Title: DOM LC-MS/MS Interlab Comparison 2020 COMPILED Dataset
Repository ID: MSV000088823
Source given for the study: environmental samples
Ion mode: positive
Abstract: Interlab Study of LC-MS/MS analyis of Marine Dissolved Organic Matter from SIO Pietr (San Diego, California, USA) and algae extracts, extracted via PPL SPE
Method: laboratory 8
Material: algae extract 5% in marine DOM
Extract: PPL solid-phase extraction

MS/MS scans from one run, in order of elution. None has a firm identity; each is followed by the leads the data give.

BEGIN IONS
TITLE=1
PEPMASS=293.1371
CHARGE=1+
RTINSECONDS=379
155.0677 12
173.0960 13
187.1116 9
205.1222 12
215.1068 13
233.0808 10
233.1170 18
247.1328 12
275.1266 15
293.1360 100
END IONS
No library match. Formula: undetermined. Mass differences fit H2O to 275.1266, CH2O2 to 247.1328, C2H4O2 to 233.1170. Low-mass fragments fit 173.0960 C12H13O+.

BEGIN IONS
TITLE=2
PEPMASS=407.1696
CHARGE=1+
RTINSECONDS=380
283.1332 18 C18H19O3+
301.1429 17
329.1381 28 C19H21O5+ (C2H6O3 lost)
343.1540 21 C20H23O5+ (CH2O2 + H2O lost)
347.1484 20
357.1324 19
361.1643 20 C20H25O6+ (CH2O2 lost)
375.1421 22
389.1577 39
407.1689 100 C21H27O8+ (precursor)
END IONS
Likely formula C21H26O8 ([M+H]+, ion C21H27O8+).

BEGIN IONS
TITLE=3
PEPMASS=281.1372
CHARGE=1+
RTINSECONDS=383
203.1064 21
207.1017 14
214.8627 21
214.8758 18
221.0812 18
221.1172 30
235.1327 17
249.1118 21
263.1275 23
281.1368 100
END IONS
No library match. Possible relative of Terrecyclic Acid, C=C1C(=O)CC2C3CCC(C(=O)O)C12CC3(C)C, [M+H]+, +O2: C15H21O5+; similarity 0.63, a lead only. Formula: undetermined. Mass differences fit H2O to 263.1275, CH4O to 249.1118, CH2O2 to 235.1327, C2H4O2 to 221.1172.

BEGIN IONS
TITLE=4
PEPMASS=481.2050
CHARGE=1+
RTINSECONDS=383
93.0703 100 C7H9+
119.0858 69 C9H11+
343.1182 60
357.1314 64
403.1751 62 C22H27O7+ (C2H6O3 lost)
431.1338 66
449.1436 72
463.1591 72
463.1971 77 C24H31O9+ (H2O lost)
481.2044 96 C24H33O10+ (precursor)
END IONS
Likely formula C24H32O10 ([M+H]+, ion C24H33O10+). This scan alone may not settle the call.

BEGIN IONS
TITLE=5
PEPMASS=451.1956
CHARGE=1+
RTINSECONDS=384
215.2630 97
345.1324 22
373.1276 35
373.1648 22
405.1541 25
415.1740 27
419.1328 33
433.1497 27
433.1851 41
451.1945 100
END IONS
Tentative composition C23H31O9+.

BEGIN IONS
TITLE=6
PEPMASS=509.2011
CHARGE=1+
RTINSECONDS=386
216.9696 78
216.9830 43 C3H5O11+
371.1492 24 C21H23O6+
399.1437 26 C22H23O7+
413.1227 28 C22H21O8+ (C3H12O3 lost)
413.1593 27 C23H25O7+ (C2H8O4 lost)
431.1706 30 C23H27O8+ (C2H6O3 lost)
473.1803 25 C25H29O9+ (2 H2O lost)
491.1934 30 C25H31O10+ (H2O lost)
509.2010 100 C25H33O11+ (precursor)
END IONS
Likely formula C25H32O11 ([M+H]+, ion C25H33O11+).

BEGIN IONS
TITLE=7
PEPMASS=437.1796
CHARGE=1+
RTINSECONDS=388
327.1226 24 C19H19O5+
341.1388 28 C20H21O5+ (C2H8O4 lost)
345.1326 23
359.1485 33
377.1577 26
387.1433 30
401.1591 23 C22H25O7+ (2 H2O lost)
405.1546 28 C21H25O8+ (CH4O lost)
419.1697 47 C22H27O8+ (H2O lost)
437.1789 100 C22H29O9+ (precursor)
END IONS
Likely formula C22H28O9 ([M+H]+, ion C22H29O9+).

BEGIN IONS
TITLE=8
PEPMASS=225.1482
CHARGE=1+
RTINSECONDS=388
109.0287 51 C6H5O2+
109.0651 22 C7H9O+
109.1015 100 C8H13+
119.0857 24 C9H11+
121.1013 23 C9H13+
165.0910 72 C10H13O2+ (C3H8O lost)
179.1066 25 C11H15O2+ (C2H6O lost)
193.0859 54
207.1379 49 C13H19O2+ (H2O lost)
225.1482 83 C13H21O3+ (precursor)
END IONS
Likely formula C13H20O3 ([M+H]+, ion C13H21O3+).

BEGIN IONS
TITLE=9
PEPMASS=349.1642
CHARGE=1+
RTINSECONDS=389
216.2145 31
229.1222 23 C15H17O2+
243.1377 21 C16H19O2+
271.1327 26 C17H19O3+ (C2H6O3 lost)
285.1482 19 C18H21O3+ (CH2O2 + H2O lost)
289.1427 21
303.1584 28
317.1371 20
331.1534 37
349.1638 100 C19H25O6+ (precursor)
END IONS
Likely formula C19H24O6 ([M+H]+, ion C19H25O6+).

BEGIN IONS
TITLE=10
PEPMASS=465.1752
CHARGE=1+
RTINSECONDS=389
220.9754 19
327.1230 13 C19H19O5+
373.1285 14 C20H21O7+ (C3H8O3 lost)
387.1429 23
401.1598 16 C22H25O7+ (CH2O2 + H2O lost)
405.1547 15 C21H25O8+ (C2H4O2 lost)
433.1491 17 C22H25O9+ (CH4O lost)
447.1647 23 C23H27O9+ (H2O lost)
447.2024 15
465.1740 100 C23H29O10+ (precursor)
END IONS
Likely formula C23H28O10 ([M+H]+, ion C23H29O10+).

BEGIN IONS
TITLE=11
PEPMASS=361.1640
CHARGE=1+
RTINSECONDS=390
218.2210 23
241.1220 19 C16H17O2+
255.1374 18
283.1325 21 C18H19O3+ (C2H6O3 lost)
301.1425 23
315.1587 32 C19H23O4+ (CH2O2 lost)
329.1373 20
343.1166 17
343.1540 41 C20H23O5+ (H2O lost)
361.1641 100 C20H25O6+ (precursor)
END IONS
Likely formula C20H24O6 ([M+H]+, ion C20H25O6+).

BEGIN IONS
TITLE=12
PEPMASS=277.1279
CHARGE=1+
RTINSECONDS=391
105.0185 4 C3H5O4+
129.0183 6 C5H5O4+
133.0495 13 C5H9O4+
157.0495 100 C7H9O4+
203.0914 8 C9H15O5+ (C3H6O2 lost)
217.1223 4
END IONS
[M+H]+ of C12H20O7; probably Triethyl citrate, CCOC(=O)CC(O)(CC(=O)OCC)C(=O)OCC or a near isomer.
Possible structures for C12H20O7 [M+H]+ (probability): Triethyl citrate, CCOC(=O)CC(O)(CC(=O)OCC)C(=O)OCC, p=0.29; diethyl 3-hydroxy-3-(2-methoxyacetyl)pentanedioate, CCOC(=O)CC(O)(CC(=O)OCC)C(=O)COC, p=0.03; something else, p=0.68

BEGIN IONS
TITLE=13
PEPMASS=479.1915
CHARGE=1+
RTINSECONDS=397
220.9874 21
341.1374 21
387.1445 21 C21H23O7+ (C3H8O3 lost)
401.1595 30 C22H25O7+ (C2H6O3 lost)
415.1756 19 C23H27O7+ (CH2O2 + H2O lost)
429.1542 20 C23H25O8+ (CH6O2 lost)
443.1700 18 C24H27O8+ (2 H2O lost)
461.1439 20
461.1808 30 C24H29O9+ (H2O lost)
479.1895 100 C24H31O10+ (precursor)
END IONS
Tentative composition C24H31O10+.

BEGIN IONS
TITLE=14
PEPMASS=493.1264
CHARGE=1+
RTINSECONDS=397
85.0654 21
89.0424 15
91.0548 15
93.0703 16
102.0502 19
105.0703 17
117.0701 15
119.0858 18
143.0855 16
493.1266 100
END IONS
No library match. Ranked ion formulas (unconfirmed): C22H25N2O9S+, score 0.10. Low-mass fragments fit 143.0855 C11H11+, 119.0858 C9H11+, 117.0701 C9H9+, 105.0703 C8H9+, 93.0703 C7H9+, 91.0548 C7H7+, 85.0654 C5H9O+. Often a marker: 91.0548 (benzyl or tropylium); isomers are possible.

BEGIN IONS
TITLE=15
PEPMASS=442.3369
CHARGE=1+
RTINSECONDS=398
57.0343 7 C3H5O+
59.0499 100 C3H7O+
115.0757 4 C6H11O2+
117.0912 54 C6H13O2+
175.1328 24 C9H19O3+
233.1745 8 C12H25O4+
393.1535 4
407.1693 5
425.3101 18
END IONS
Likely PPG (7), CC(O)COC(C)COC(C)COC(C)COC(C)COC(C)COC(C)CO (C21H44O8, [M+NH4]+). Class: Organooxygen compounds.
Possible structures for C21H44O8 [M+NH4]+ (probability): PPG (7), CC(O)COC(C)COC(C)COC(C)COC(C)COC(C)COC(C)CO, p=0.84; CC(O)COCC(C)OCC(C)OCC(C)OCC(C)OCC(C)OCC(C)O, p=0.03; something else, p=0.13

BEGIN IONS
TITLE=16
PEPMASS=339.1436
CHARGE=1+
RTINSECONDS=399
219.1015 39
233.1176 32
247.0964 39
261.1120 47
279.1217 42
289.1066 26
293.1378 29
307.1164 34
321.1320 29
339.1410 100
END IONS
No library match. Formula: undetermined. Mass differences fit CH2O2 to 293.1378.

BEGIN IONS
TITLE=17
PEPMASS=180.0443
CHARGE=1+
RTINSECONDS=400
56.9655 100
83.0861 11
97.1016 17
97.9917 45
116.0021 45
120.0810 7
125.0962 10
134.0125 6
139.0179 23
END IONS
Likely calcium adduct ion: CaC6H10N3O+.

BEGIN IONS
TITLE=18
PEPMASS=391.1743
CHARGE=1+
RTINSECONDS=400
217.0602 100
287.1274 63 C17H19O4+
301.1435 56 C18H21O4+ (C3H6O3 lost)
315.1227 76 C18H19O5+ (C3H8O2 lost)
315.1581 64
329.1383 58 C19H21O5+ (C2H6O2 lost)
333.1331 78 C18H21O6+ (C3H6O lost)
361.1264 61
375.1429 92
375.1804 79
END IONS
Composition C21H27O7+; not identified further.

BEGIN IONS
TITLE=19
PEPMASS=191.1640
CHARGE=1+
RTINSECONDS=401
57.0706 15 C4H9+
59.0499 100 C3H7O+
103.0393 11
105.9633 8
117.0548 55
131.0855 11
135.0805 7
145.1012 9
149.0960 7
163.1116 7
END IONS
Likely formula C10H22O3 ([M+H]+, ion C10H23O3+). Class: Organooxygen compounds.

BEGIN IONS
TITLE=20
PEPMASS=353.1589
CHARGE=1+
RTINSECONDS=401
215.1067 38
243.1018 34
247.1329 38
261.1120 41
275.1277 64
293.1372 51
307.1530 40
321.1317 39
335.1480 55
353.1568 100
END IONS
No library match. Formula: undetermined.

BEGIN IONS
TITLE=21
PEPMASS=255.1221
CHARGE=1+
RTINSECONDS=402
135.0804 38 C9H11O+
141.0005 49
158.0270 50
163.0753 61 C10H11O2+ (C3H8O3 lost)
177.0910 44 C11H13O2+ (C2H6O3 lost)
181.0859 38 C10H13O3+ (C3H6O2 lost)
191.0701 44 C11H11O3+ (C2H8O2 lost)
195.1016 100 C11H15O3+ (C2H4O2 lost)
223.0963 69 C12H15O4+ (CH4O lost)
255.1227 56 C13H19O5+ (precursor)
END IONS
Likely formula C13H18O5 ([M+H]+, ion C13H19O5+).

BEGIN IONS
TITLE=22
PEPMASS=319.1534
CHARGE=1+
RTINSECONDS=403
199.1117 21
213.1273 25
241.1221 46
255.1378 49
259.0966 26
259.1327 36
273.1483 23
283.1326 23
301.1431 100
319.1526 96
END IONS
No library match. Ranked ion formulas (unconfirmed): C18H23O5+, score 0.96. The first would be C18H22O5 as [M+H]+. Assuming C18H23O5+: peaks explained: 301.1431 C18H21O4+, 283.1326 C18H19O3+, 273.1483 C17H21O3+, 259.1327 C16H19O3+, 259.0966 C15H15O4+, 255.1378 C17H19O2+, 241.1221 C16H17O2+, 213.1273 C15H17O+, 199.1117 C14H15O+. Mass differences fit H2O to 301.1431, 2 H2O to 283.1326, C2H4O2 to 259.1327, CH2O2 + H2O to 255.1378.

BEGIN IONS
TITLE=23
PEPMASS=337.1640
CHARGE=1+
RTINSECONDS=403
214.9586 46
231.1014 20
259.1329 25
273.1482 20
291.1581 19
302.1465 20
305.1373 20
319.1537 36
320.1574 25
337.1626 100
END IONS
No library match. Formula: undetermined. Mass differences fit H2O to 319.1537, CH2O2 + H2O to 273.1482.

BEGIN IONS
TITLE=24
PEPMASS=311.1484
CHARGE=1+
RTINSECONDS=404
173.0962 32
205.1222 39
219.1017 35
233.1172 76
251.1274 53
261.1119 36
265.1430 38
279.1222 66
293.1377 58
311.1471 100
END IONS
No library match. Formula: undetermined. Mass differences fit H2O to 293.1377, CH4O to 279.1222, CH2O2 to 265.1430, C2H4O2 to 251.1274.

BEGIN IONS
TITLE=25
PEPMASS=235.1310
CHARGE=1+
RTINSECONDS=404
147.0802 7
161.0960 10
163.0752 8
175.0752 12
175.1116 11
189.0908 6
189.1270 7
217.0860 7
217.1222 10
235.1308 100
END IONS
Tentative composition C12H20NaO3+. This scan alone may not settle the call.

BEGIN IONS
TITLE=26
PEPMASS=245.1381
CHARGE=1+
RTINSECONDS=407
93.0703 8 C7H9+
107.0858 18 C8H11+
125.0962 22 C8H13O+
135.0804 16 C9H11O+
153.0909 100 C9H13O2+ (C3H8O3 lost)
167.1066 10 C10H15O2+ (C2H6O3 lost)
181.0858 44 C10H13O3+ (C2H8O2 lost)
199.0964 30 C10H15O4+ (C2H6O lost)
213.1119 15 C11H17O4+ (CH4O lost)
245.1381 15 C12H21O5+ (precursor)
END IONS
[M+H]+ of C12H20O5; a weak lead is dimethyl 4-oxodecanedioate, COC(=O)CCCCCC(=O)CCC(=O)OC or something close to it.
Possible structures for C12H20O5 [M+H]+ (probability): dimethyl 4-oxodecanedioate, COC(=O)CCCCCC(=O)CCC(=O)OC, p=0.38; dimethyl 5-oxodecanedioate, COC(=O)CCCCC(=O)CCCC(=O)OC, p=0.04; dimethyl 2-(3-oxobutyl)hexanedioate, COC(=O)CCCC(CCC(C)=O)C(=O)OC, p=0.03; something else, p=0.55

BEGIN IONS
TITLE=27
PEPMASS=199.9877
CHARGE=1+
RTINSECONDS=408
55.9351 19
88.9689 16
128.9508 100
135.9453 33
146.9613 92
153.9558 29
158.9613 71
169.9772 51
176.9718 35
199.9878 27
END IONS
Reads as inorganic or metal-containing ion.

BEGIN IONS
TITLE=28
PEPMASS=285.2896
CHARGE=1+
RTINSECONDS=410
216.1990 9
240.2320 100 C15H30NO+ (C2H7N lost)
253.1074 5
285.2897 88 C17H37N2O+ (precursor)
END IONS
Tentative composition C17H37N2O+.
Possible structures for C17H36N2O [M+H]+ (probability): N-[3-(Dimethylamino)propyl]dodecanamide, CCCCCCCCCCCC(=O)NCCCN(C)C, p=0.18; N-[2-(dimethylamino)ethyl]tridecanamide, CCCCCCCCCCCCC(=O)NCCN(C)C, p=0.03; something else, p=0.79

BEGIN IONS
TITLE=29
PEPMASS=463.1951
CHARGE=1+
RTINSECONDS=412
216.8774 45
339.1594 13 C21H23O4+
367.1543 15 C22H23O5+ (C2H8O4 lost)
399.1802 12 C23H27O6+ (CH2O2 + H2O lost)
403.1753 14 C22H27O7+ (C2H4O2 lost)
427.1750 14 C24H27O7+ (2 H2O lost)
431.1331 13
431.1650 15
445.1858 18 C24H29O8+ (H2O lost)
463.1944 100 C24H31O9+ (precursor)
END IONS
Tentative composition C24H31O9+. This ion alone may not settle the call.

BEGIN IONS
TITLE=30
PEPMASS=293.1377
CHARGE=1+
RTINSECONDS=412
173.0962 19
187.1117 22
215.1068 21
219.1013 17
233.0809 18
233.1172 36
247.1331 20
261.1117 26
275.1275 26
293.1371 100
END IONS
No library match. Formula: undetermined. Mass differences fit H2O to 275.1275, CH4O to 261.1117, CH2O2 to 247.1331, C2H4O2 to 233.1172.

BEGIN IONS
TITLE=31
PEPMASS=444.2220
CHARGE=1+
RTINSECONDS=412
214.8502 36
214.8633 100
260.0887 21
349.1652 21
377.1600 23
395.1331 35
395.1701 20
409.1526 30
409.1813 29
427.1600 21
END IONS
Likely formula C21H30O9 ([M+NH4]+, ion C21H34NO9+). Some main peaks are unassigned, so the spectrum may be mixed.

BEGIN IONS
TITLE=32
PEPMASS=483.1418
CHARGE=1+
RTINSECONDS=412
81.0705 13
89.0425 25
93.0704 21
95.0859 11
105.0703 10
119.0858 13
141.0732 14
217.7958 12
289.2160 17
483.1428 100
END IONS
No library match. Formula: undetermined. Low-mass fragments fit 119.0858 C9H11+, 105.0703 C8H9+, 95.0859 C7H11+, 93.0704 C7H9+, 81.0705 C6H9+.

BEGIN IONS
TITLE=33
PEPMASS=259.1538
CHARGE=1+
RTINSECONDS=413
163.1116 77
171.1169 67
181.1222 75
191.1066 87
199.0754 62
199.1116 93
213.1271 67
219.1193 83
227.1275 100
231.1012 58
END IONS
Likely formula C13H22O5 ([M+H]+, ion C13H23O5+).

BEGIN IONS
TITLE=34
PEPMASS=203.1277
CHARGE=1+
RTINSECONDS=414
83.0861 16 C6H11+
97.1016 66 C7H13+
107.0859 24 C8H11+ (C2H8O4 lost)
125.0962 100 C8H13O+ (C2H6O3 lost)
135.0805 19 C9H11O+ (CH8O3 lost)
139.0515 19
148.0568 11
153.0910 15 C9H13O2+ (CH6O2 lost)
162.0675 17
203.1277 53 C10H19O4+ (precursor)
END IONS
Tentatively COC(=O)CCCCCCCC(=O)O (C10H18O4, [M+H]+).
Possible structures for C10H18O4 [M+H]+ (probability): COC(=O)CCCCCCCC(=O)O, p=0.64; Sebacic acid, O=C(O)CCCCCCCCC(=O)O, p=0.09; something else, p=0.27
